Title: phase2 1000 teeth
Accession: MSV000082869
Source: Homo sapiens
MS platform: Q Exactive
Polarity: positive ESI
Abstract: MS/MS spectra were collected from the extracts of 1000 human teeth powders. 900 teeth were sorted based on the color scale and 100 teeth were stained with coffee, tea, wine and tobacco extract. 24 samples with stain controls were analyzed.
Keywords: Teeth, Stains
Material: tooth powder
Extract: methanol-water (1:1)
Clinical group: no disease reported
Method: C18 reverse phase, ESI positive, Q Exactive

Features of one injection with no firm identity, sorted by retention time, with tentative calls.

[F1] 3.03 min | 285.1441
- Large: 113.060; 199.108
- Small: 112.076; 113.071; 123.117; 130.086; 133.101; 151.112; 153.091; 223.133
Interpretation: Tentatively C=C(C)C(=O)OCCNC(=O)NCCOC(=O)C(=C)C (C13H20N2O5, [M+H]+). Class: Carboxylic acids and derivatives.
Structure candidates for C13H20N2O5 [M+H]+, most likely first: C=C(C)C(=O)OCCNC(=O)NCCOC(=O)C(=C)C: 0.50; none of these: 0.50

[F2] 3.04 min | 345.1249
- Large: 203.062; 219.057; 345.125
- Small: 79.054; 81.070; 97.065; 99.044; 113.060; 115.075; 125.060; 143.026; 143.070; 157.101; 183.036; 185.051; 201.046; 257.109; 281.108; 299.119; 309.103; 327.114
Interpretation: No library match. Tentative formulas, best first: C19H22O4P+, score 0.81; C20H22ClO3+, score 0.15. Mass differences fit H2O to 327.114, CH2O2 to 299.119. Fragments with one fitting formula: 143.070 C7H11O3+, 125.060 C7H9O2+, 97.065 C6H9O+.

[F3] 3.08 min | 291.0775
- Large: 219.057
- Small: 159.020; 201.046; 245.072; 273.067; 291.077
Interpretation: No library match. Tentative formulas, best first: C15H16O4P+, score 0.87; C16H16ClO3+, score 0.09. The first would be C15H15O4P as [M+H]+. Mass differences fit CH2O2 to 245.072.

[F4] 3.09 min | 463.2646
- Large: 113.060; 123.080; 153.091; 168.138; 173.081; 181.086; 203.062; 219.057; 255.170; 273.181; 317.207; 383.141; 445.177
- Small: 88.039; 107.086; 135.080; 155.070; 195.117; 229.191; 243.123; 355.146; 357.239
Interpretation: Ion C21H39N2O9+, likely [M+H]+ of C21H38N2O9; structure open. This scan alone may not settle the call.

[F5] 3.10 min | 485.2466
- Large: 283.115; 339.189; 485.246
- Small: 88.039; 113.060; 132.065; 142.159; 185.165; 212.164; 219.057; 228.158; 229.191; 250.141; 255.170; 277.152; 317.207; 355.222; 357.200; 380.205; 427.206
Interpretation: Ion C21H38N2NaO9+, likely [M+Na]+ of C21H38N2O9; structure open. This ion alone may not settle the call.

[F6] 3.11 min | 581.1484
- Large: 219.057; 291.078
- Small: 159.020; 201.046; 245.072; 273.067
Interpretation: Possibly a dimer of the ion at 291.078. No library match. Tentative formulas, best first: C30H31O8P2+, score 0.38.

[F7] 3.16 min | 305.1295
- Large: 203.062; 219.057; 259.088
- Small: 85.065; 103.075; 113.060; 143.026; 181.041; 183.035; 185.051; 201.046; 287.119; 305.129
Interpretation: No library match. Tentative formulas, best first: C16H18FN2O3+, score 0.54; C17H22O3P+, score 0.25; C18H22ClO2+, score 0.19. The first would be C16H17FN2O3 as [M+H]+. Mass differences fit C2H6O to 259.088. Fragments with one fitting formula: 103.075 C5H11O2+, 85.065 C5H9O+.

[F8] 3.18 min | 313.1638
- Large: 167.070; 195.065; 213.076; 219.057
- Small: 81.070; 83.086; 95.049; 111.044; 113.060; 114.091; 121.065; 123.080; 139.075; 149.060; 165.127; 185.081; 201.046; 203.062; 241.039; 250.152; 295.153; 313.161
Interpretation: Best ion formula, uncertain: C16H25O6+.

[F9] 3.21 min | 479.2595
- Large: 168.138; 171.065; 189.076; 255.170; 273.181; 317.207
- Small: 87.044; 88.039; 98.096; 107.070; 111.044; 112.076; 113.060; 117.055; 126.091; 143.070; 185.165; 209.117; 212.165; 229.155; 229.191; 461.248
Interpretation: Ion C21H39N2O10+, likely [M+H]+ of C21H38N2O10; structure open.

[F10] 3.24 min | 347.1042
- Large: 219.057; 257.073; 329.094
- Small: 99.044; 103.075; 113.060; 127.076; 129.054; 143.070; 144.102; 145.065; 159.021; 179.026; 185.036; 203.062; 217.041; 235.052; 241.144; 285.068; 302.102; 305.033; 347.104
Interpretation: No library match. Tentative formulas, best first: C18H20O5P+, score 0.28; C19H20ClO4+, score 0.17. Mass differences fit H2O to 329.094. Fragments with one fitting formula: 113.060 C6H9O2+.

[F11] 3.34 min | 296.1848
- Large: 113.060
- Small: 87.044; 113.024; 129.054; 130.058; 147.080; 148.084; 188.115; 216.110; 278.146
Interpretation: Best ion formula, uncertain: C16H26NO4+.

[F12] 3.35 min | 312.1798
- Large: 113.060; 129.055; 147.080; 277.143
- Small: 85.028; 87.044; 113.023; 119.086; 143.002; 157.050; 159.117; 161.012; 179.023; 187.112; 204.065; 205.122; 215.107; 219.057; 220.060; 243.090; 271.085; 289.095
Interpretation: Best ion formula, uncertain: C16H26NO5+.

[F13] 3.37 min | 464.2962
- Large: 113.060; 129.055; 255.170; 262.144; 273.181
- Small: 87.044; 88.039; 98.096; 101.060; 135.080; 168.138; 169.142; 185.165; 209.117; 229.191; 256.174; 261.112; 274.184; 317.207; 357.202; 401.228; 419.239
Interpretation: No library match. No formula scored well. Fragments with one fitting formula: 168.138 C10H18NO+, 135.080 C9H11O+, 129.055 C6H9O3+, 113.060 C6H9O2+, 101.060 C5H9O2+, 88.039 C3H6NO2+, 87.044 C4H7O2+.

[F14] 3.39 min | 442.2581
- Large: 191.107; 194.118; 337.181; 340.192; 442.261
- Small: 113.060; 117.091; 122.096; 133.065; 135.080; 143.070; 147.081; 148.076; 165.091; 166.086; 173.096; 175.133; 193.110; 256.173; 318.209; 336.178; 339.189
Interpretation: Best ion formula, uncertain: C26H36NO5+.

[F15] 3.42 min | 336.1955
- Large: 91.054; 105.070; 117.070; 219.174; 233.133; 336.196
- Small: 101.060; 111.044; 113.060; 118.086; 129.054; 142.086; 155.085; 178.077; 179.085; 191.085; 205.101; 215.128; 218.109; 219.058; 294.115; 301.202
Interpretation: [M+H]+ of C22H25NO2; a weak lead is CN(CCC=C1c2ccccc2CCc2ccccc21)CCC(=O)O or something close to it. Class: Dibenzocycloheptenes.
Structure candidates for C22H25NO2 [M+H]+, most likely first: CN(CCC=C1c2ccccc2CCc2ccccc21)CCC(=O)O: 0.19; CCOC(=O)N(C)CCC=C1c2ccccc2CCc2ccccc21: 0.04; none of these: 0.77
